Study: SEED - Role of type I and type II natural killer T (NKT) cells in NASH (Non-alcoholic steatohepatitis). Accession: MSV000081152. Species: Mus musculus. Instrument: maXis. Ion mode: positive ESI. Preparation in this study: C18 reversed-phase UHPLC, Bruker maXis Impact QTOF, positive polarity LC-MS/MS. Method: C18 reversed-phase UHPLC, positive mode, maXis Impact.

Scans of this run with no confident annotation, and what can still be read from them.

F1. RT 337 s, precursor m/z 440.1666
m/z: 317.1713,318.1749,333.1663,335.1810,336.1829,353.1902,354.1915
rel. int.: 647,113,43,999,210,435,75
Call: Tentative formulas, best first: C20H30N3O4S2+ 0.15. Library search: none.

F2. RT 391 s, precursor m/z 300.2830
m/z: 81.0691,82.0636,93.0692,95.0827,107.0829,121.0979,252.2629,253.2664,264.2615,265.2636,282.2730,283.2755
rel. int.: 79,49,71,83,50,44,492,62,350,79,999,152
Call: Neutral losses: H2O to 282.2730, 2 H2O to 264.2615. No formula scored well. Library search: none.

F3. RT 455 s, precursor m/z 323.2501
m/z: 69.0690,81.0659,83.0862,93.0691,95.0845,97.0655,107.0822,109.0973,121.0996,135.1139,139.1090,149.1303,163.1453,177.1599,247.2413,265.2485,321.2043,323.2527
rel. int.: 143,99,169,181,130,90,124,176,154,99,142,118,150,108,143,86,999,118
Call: Fragments with one fitting formula: 97.0655 C6H9O+, 83.0862 C6H11+, 69.0690 C5H9+. No formula scored well. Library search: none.
